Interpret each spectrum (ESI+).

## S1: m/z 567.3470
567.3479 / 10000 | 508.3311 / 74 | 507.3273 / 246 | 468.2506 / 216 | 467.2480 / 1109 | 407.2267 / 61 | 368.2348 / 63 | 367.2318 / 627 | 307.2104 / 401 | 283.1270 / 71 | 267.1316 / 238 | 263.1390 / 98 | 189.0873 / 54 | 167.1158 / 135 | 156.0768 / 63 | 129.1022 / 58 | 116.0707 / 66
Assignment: [M+Na]+ of C25H48N6O7; a weak lead is CC(=O)N(O)CCCCCNC(=O)CCC(=O)NCCCCCNC(=O)CCC(=O)N(O)CCCCCN or something close to it. Likely class: Fatty Acyls. Estimated probability 0.52. It comes off at 2.1 min.
Candidates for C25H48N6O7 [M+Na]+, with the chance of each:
  CC(=O)NCCCCCNC(=O)CCC(=O)N(O)CCCCCNC(=O)CCC(=O)N(O)CCCCCN, p=0.20
  CC(=O)N(O)CCCCCNC(=O)CCC(=O)NCCCCCNC(=O)CCC(=O)N(O)CCCCCN, p=0.11
  CC(=O)N(O)CCCCCNC(=O)CCC(=O)N(O)CCCCCNC(=O)CCC(=O)NCCCCCN, p=0.10
  something else, p=0.59
Annotated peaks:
  m/z 567.3479 C25H48N6NaO7+ precursor
  m/z 507.3273 C23H44N6NaO5+ (loss of C2H4O2)
  m/z 467.2480 C20H36N4NaO7+
  m/z 367.2318 C16H32N4NaO4+
  m/z 307.2104 C14H28N4NaO2+
  m/z 283.1270 C11H20N2NaO5+
  m/z 267.1316 C11H20N2NaO4+
  m/z 263.1390 C14H19N2O3+
  m/z 189.0873 C7H13N2O4+
  m/z 167.1158 C7H16N2NaO+
  m/z 156.0768 C6H10N3O2+
  m/z 129.1022 C6H13N2O+
  m/z 116.0707 C5H10NO2+

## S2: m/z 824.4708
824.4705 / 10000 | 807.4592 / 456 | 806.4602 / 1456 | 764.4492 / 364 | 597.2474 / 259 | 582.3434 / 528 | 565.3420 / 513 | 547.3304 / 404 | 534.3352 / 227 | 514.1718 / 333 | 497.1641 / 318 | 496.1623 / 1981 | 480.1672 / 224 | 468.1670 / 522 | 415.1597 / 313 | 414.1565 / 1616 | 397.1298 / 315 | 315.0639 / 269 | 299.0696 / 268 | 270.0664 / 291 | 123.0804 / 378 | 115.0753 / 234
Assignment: Neutral losses: H2O to 806.4602, C2H4O2 to 764.4492. Fragments with one fitting formula: 123.0804 C8H11O+, 115.0753 C6H11O2+. It comes off at 7.1 min.

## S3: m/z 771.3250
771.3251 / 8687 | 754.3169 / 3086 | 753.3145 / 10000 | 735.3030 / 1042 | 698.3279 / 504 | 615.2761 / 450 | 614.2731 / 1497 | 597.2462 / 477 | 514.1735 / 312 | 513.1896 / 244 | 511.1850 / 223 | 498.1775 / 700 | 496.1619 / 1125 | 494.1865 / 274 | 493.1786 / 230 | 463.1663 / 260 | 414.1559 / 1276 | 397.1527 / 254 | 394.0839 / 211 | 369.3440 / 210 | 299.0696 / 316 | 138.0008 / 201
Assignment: Neutral losses: H2O to 753.3145, 2 H2O to 735.3030. It comes off at 3.0 min.

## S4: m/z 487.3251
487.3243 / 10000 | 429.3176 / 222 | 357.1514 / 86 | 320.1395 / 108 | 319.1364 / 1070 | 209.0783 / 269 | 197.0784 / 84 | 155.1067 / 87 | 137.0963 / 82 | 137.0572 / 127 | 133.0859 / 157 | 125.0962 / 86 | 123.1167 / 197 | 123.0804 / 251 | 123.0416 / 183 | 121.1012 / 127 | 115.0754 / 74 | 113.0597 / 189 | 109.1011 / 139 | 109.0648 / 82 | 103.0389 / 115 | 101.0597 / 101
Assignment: Ion C24H48NaO8+, likely [M+Na]+ of C24H48O8; structure open. Estimated probability 0.83. It comes off at 7.8 min.
Candidates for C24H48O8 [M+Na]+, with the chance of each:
  3,6,9,12,15,18-Hexaoxatriacontanoic acid, CCCCCCCCCCCCOCCOCCOCCOCCOCCOCC(=O)O, p=0.18
  something else, p=0.82
Annotated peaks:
  m/z 487.3243 C24H48NaO8+ precursor
  m/z 429.3176 C22H46NaO6+ (loss of C2H2O2)
  m/z 319.1364 C12H24NaO8+
  m/z 197.0784 C8H14NaO4+
  m/z 155.1067 C9H15O2+
  m/z 137.0963 C9H13O+
  m/z 137.0572 C6H10NaO2+
  m/z 133.0859 C6H13O3+
  m/z 125.0962 C8H13O+
  m/z 123.1167 C9H15+
  m/z 123.0804 C8H11O+
  m/z 123.0416 C5H8NaO2+
  m/z 121.1012 C9H13+
  m/z 115.0754 C6H11O2+
  m/z 113.0597 C6H9O2+
  m/z 109.1011 C8H13+
  m/z 109.0648 C7H9O+
  m/z 103.0389 C4H7O3+
  m/z 101.0597 C5H9O2+

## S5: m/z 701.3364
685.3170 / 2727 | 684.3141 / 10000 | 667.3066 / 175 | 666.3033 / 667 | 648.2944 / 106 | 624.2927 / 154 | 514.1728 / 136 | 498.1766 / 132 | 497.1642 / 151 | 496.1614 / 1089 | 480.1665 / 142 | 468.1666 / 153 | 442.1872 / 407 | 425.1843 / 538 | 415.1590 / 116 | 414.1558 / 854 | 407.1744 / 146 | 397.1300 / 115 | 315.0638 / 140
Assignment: Unassigned. It comes off at 2.8 min.

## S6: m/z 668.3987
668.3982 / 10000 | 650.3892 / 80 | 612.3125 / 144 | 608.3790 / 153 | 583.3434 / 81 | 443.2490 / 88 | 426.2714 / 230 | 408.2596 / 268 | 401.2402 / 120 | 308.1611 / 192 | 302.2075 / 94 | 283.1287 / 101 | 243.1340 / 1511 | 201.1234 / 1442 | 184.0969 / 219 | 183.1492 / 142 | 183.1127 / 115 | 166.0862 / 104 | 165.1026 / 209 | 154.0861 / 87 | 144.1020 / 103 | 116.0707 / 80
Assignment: Neutral losses: C2H4O2 to 608.3790. Fragments with one fitting formula: 165.1026 C9H13N2O+, 154.0861 C8H12NO2+, 144.1020 C7H14NO2+, 116.0707 C5H10NO2+. It comes off at 2.4 min.

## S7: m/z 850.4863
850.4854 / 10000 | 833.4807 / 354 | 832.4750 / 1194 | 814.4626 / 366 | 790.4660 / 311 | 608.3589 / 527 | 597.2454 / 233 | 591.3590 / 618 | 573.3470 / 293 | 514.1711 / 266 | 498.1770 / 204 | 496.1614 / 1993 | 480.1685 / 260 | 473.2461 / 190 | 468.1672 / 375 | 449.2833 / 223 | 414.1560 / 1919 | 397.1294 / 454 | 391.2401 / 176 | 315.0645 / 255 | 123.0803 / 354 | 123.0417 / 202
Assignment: Neutral losses: H2O to 832.4750, C2H4O2 to 790.4660. Fragments with one fitting formula: 123.0803 C8H11O+. It comes off at 7.3 min.

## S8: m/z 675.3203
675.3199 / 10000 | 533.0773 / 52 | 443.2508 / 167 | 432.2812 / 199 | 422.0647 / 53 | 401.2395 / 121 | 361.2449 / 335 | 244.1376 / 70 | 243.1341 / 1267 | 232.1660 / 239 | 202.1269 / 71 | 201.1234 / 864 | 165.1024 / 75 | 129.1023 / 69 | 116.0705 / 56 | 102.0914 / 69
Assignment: Fragments with one fitting formula: 165.1024 C9H13N2O+, 129.1023 C6H13N2O+, 102.0914 C5H12NO+. It comes off at 2.9 min.

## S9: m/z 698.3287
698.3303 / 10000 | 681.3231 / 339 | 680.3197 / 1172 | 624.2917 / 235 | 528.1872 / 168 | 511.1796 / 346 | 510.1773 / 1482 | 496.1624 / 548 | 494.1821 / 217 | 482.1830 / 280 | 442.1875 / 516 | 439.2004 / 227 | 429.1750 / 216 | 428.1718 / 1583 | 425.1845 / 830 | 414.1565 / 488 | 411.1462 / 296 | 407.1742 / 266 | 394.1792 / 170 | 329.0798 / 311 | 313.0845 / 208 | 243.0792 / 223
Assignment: Candidate ion formulas, none certain: C36H48N3O11+ 0.30. Neutral losses: H2O to 680.3197. It comes off at 3.1 min.

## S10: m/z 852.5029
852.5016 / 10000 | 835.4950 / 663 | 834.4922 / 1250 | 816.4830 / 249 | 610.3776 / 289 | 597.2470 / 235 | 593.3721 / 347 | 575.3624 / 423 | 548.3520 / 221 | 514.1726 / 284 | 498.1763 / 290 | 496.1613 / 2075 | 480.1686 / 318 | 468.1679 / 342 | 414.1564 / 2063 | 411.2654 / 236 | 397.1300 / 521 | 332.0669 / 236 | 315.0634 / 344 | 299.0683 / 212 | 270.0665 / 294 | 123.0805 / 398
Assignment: Neutral losses: H2O to 834.4922, 2 H2O to 816.4830. Fragments with one fitting formula: 123.0805 C8H11O+. It comes off at 7.6 min.

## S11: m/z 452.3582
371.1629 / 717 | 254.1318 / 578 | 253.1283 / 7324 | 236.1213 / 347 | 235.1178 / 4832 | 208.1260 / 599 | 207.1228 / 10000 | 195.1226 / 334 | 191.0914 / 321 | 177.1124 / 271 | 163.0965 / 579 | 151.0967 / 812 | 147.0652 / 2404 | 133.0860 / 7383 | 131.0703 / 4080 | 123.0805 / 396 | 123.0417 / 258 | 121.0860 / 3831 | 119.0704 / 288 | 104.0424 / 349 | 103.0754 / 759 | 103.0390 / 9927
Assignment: Ion C23H50NO7+, likely [M+NH4]+ of C23H46O7; structure open. A better scan would help confirm this. Estimated probability 0.89. It comes off at 8.0 min.
Candidates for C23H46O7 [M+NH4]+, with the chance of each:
  CCCCCCCCCCCCCOC(=O)COCCOCCOCCOCCO, p=0.08
  CCCCCCCCCCCCCOCCOCCOCCOCCOCC(=O)O, p=0.03
  something else, p=0.89
Annotated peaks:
  m/z 253.1283 C10H21O7+
  m/z 235.1178 C10H19O6+
  m/z 207.1228 C9H19O5+
  m/z 163.0965 C7H15O4+
  m/z 151.0967 C6H15O4+
  m/z 147.0652 C6H11O4+
  m/z 133.0860 C6H13O3+
  m/z 131.0703 C6H11O3+
  m/z 121.0860 C5H13O3+
  m/z 103.0754 C5H11O2+
  m/z 103.0390 C4H7O3+

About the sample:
Organism or sample type: Flavobacterium sp. FV08
Acquired on: Q Exactive
Study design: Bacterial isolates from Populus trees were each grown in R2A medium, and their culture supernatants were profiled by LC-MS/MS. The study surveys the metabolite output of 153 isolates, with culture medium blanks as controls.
Sample metadata: medium: R2A; extract: methanol-water (1:1); strain: Flavobacterium sp. FV08; material: culture supernatant; method: C18 reverse phase, positive mode, Q Exactive
Study: Populus trees 153 microbial isolates
Repository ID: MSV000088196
